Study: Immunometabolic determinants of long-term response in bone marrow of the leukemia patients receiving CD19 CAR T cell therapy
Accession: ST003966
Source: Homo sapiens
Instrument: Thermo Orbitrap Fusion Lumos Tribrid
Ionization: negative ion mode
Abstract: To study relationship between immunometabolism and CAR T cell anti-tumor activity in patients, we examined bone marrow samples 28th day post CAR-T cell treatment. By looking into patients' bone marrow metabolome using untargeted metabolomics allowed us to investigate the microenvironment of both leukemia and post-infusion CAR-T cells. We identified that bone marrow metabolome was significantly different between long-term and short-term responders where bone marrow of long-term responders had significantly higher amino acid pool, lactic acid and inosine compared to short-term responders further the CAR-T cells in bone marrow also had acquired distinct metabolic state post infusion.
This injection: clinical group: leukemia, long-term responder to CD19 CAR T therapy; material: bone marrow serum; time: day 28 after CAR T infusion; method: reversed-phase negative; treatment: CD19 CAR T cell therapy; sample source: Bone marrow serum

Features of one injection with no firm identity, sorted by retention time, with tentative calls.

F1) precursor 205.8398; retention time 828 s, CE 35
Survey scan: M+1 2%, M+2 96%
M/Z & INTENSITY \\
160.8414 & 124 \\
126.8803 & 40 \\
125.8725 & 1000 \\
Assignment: Reads as inorganic or metal-containing ion. (p = 0.80)

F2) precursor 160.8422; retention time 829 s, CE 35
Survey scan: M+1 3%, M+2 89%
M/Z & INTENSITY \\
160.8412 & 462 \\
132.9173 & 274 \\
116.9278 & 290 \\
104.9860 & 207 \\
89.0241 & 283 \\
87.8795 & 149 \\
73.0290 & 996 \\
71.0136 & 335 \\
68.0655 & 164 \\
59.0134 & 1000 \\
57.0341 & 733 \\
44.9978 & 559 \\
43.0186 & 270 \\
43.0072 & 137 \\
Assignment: Formula: undetermined. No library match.

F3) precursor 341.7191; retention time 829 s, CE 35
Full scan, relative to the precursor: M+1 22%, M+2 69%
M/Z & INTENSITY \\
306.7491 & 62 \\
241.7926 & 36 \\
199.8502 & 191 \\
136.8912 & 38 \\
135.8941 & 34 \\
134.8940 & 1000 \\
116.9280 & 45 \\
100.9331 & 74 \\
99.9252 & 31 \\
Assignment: Reads as inorganic or metal-containing ion. (p = 0.80)

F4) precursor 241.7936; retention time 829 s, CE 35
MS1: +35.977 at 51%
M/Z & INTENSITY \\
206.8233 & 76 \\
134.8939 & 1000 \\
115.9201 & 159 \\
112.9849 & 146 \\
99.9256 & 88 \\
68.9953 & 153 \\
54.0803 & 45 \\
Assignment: Reads as inorganic or metal-containing ion. (p = 0.80)

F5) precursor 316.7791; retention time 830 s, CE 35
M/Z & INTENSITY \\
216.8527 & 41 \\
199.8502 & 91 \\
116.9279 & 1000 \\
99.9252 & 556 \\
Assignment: Reads as inorganic or metal-containing ion. (p = 0.80)

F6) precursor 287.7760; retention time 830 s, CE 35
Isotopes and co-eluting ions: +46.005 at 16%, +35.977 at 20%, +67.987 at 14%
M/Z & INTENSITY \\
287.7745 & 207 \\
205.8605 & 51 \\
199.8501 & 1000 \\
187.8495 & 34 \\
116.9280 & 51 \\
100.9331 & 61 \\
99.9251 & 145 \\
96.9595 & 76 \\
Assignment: Reads as inorganic or metal-containing ion. (p = 0.80)

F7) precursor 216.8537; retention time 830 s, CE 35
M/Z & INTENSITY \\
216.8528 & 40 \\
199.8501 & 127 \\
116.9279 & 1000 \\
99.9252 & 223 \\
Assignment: Reads as inorganic or metal-containing ion. A better scan would help confirm this. (p = 0.78)

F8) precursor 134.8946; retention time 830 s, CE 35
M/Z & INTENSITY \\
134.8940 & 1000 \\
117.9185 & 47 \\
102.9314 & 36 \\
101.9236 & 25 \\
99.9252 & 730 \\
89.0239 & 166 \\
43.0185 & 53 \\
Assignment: Formula: undetermined. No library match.
